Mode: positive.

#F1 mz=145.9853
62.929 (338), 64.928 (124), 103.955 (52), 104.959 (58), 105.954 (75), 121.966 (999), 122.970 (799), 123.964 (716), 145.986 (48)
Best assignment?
Reads as inorganic or metal-containing ion. Confidence 0.80. RT 647 s.

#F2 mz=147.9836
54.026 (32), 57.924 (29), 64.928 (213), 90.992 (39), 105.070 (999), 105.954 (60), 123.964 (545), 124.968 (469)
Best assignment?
Reads as inorganic or metal-containing ion. Confidence 0.80. RT 647 s.

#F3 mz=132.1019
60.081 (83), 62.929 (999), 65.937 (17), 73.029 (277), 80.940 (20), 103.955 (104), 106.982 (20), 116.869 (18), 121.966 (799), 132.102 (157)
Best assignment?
Mass differences fit C3H9N to 73.029. Fragments: 73.029 C3H5O2+, 60.081 C3H10N+. Likely formula C6H14NO2 ([M]+, ion C6H14NO2+). Much of the strong signal is not assigned to this ion. RT 650 s.

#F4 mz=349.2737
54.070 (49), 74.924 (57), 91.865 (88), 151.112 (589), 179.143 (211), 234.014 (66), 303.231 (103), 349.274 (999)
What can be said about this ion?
Mass differences fit C2H6O to 303.231. Peaks explained: 303.231 C20H31O2+, 179.143 C12H19O+, 151.112 C10H15O+. Best ion formula, uncertain: C22H37O3+. Confidence 0.86. RT 658 s.
Chance of each structure for C22H36O3 [M+H]+: CCCC(C)(C)C1=CC(=O)C2(C)C(C(C)CCC(=O)O)CCC2C1C (0.05); CCOC(=O)CC(C(C)CCC=C(C)C)C1(C)CCC(C)=C(C)C1=O (0.04); 13-(5-pentylfuran-2-yl)tridec-8-enoic acid, CCCCCc1ccc(CCCCC=CCCCCCCC(=O)O)o1 (0.04); none of these (0.87)

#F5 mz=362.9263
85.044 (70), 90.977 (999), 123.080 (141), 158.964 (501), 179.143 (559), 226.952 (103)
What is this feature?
Reads as inorganic or metal-containing ion. Confidence 0.80. RT 663 s.

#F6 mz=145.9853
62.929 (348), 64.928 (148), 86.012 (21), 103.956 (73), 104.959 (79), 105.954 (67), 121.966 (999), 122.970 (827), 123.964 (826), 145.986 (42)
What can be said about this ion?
Reads as inorganic or metal-containing ion. Confidence 0.80. RT 669 s.

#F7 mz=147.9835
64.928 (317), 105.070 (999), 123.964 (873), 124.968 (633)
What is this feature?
Reads as inorganic or metal-containing ion. Confidence 0.80. RT 669 s.

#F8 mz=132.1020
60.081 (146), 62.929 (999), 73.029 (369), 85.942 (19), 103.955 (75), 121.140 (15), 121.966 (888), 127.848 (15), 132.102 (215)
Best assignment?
Mass differences fit C3H9N to 73.029. Fragments: 73.029 C3H5O2+, 60.081 C3H10N+. Likely formula C6H14NO2 ([M]+, ion C6H14NO2+). Much of the strong signal is not assigned to this ion. RT 672 s.

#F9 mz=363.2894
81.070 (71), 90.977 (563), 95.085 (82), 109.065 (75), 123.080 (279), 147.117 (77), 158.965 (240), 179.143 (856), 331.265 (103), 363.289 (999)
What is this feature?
Fragments: 179.143 C12H19O+, 147.117 C11H15+, 123.080 C8H11O+, 109.065 C7H9O+, 95.085 C7H11+, 81.070 C6H9+. [M+H]+ of C23H38O3; a weak lead is methyl 11-(3,4-dimethyl-5-pentylfuran-2-yl)undec-10-enoate, CCCCCc1oc(C=CCCCCCCCCC(=O)OC)c(C)c1C or something close to it. Class: Fatty Acyls. Confidence 0.53. RT 683 s.
Chance of each structure for C23H38O3 [M+H]+: methyl 11-(3,4-dimethyl-5-pentylfuran-2-yl)undec-10-enoate, CCCCCc1oc(C=CCCCCCCCCC(=O)OC)c(C)c1C (0.53); none of these (0.47)

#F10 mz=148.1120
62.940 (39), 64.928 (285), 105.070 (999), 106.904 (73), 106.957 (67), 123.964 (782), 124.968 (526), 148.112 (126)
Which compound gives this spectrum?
Ion formula C10H14N+; adduct and structure open. A better scan would help confirm this. Much of the strong signal is not assigned to this ion. RT 684 s.

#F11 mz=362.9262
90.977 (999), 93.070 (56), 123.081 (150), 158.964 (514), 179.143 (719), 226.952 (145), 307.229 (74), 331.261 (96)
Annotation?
Reads as inorganic or metal-containing ion. Confidence 0.80. RT 685 s.

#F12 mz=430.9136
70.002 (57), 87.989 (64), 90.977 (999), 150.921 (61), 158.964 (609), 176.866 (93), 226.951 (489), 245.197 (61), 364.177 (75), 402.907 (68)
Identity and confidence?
Probably not a sample metabolite as such: salt cluster ion, C6H6O12Na7+. Confidence 0.84. RT 687 s.

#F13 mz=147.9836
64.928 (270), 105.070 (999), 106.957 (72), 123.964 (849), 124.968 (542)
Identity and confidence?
Reads as inorganic or metal-containing ion. Confidence 0.80. RT 692 s.

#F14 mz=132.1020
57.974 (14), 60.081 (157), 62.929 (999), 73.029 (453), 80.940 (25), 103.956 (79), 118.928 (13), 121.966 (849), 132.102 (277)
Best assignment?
Mass differences fit C3H9N to 73.029. Peaks explained: 73.029 C3H5O2+, 60.081 C3H10N+. Likely formula C6H14NO2 ([M]+, ion C6H14NO2+). Much of the strong signal is not assigned to this ion. RT 694 s.

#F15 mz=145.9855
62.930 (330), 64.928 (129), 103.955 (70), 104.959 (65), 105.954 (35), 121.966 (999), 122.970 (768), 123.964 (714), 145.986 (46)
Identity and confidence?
Reads as inorganic or metal-containing ion. Confidence 0.80. RT 695 s.

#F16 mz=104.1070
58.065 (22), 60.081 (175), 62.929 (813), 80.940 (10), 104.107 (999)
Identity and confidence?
Ion formula C5H14NO+; adduct and structure open. RT 702 s.

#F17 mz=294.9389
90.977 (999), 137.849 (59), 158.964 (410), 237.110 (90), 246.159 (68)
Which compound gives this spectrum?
Reads as inorganic or metal-containing ion. Confidence 0.65. RT 705 s.

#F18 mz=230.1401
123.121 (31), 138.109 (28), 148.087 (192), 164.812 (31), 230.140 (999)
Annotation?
Best ion formula, uncertain: C12H16N5+. Confidence 0.64. RT 705 s.

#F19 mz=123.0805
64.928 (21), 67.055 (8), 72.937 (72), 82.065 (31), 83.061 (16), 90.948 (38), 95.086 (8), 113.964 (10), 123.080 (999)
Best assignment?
Mass differences fit CO to 95.086. Assigned ions: 95.086 C7H11+, 67.055 C5H7+. Best ion formula, uncertain: C8H11O+. RT 707 s.

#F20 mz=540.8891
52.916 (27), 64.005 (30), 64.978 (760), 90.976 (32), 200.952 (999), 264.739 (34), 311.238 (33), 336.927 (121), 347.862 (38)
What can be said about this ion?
Reads as inorganic or metal-containing ion. Confidence 0.80. RT 708 s.

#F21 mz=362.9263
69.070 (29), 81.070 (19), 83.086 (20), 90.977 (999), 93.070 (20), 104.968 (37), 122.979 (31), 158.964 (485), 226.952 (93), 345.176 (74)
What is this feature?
Probably not a sample metabolite as such: salt cluster ion, C5H5O10Na6+. Confidence 0.94. RT 708 s.

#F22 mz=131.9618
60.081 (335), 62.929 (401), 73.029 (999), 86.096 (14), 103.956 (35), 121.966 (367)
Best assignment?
Reads as inorganic or metal-containing ion. A better scan would help confirm this. Confidence 0.78. RT 708 s.

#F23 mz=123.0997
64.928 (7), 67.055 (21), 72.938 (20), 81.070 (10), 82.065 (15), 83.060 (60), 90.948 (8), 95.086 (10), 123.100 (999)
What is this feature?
Unassigned. RT 709 s.

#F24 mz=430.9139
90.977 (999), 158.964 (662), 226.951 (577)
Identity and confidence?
Probably not a sample metabolite as such: salt cluster ion, C6H6O12Na7+. Confidence 0.84. RT 710 s.

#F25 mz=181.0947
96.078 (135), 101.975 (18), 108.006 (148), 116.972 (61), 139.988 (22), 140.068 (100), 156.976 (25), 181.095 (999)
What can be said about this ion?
Likely formula C7H14N2O2 ([M+Na]+, ion C7H14N2NaO2+). A better scan would help confirm this. Confidence 0.91. RT 711 s.
Chance of each structure for C7H14N2O2 [M+Na]+: N-(diethylcarbamoyl)acetamide, CCN(CC)C(=O)NC(C)=O (0.13); none of these (0.87)

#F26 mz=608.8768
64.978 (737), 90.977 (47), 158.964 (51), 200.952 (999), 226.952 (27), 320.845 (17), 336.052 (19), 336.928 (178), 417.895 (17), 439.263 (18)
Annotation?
Reads as inorganic or metal-containing ion. Confidence 0.80. RT 712 s.

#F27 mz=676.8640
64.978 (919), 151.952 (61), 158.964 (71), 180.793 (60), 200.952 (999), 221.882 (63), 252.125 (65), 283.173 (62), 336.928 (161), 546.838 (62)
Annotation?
Reads as inorganic or metal-containing ion. Confidence 0.80. RT 712 s.

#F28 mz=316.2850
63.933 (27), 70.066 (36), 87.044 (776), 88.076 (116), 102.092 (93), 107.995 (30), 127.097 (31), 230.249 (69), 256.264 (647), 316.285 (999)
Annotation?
Mass differences fit C2H4O2 to 256.264. Assigned ions: 256.264 C16H34NO+, 102.092 C5H12NO+, 88.076 C4H10NO+, 87.044 C4H7O2+. Likely formula C18H37NO3 ([M+H]+, ion C18H38NO3+). Confidence 0.81. RT 712 s.
Chance of each structure for C18H37NO3 [M+H]+: 2-[dodecyl(2-hydroxyethyl)amino]ethyl acetate, CCCCCCCCCCCCN(CCO)CCOC(C)=O (0.57); none of these (0.43)

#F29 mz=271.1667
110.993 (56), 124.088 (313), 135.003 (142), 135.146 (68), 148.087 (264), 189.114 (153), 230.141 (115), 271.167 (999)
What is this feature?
Main product ions: 230.141 C12H16N5+, 189.114 C10H13N4+, 148.087 C8H10N3+, 124.088 C6H10N3+. Best ion formula, uncertain: C14H19N6+. Confidence 0.58. RT 713 s.

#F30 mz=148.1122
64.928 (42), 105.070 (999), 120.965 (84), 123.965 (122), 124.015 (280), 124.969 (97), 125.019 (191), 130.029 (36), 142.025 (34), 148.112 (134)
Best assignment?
Ion formula C10H14N+; adduct and structure open. A better scan would help confirm this. Confidence 0.97. RT 716 s.

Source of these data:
Source given for the study: environmental samples
Acquired on: Q Exactive
Run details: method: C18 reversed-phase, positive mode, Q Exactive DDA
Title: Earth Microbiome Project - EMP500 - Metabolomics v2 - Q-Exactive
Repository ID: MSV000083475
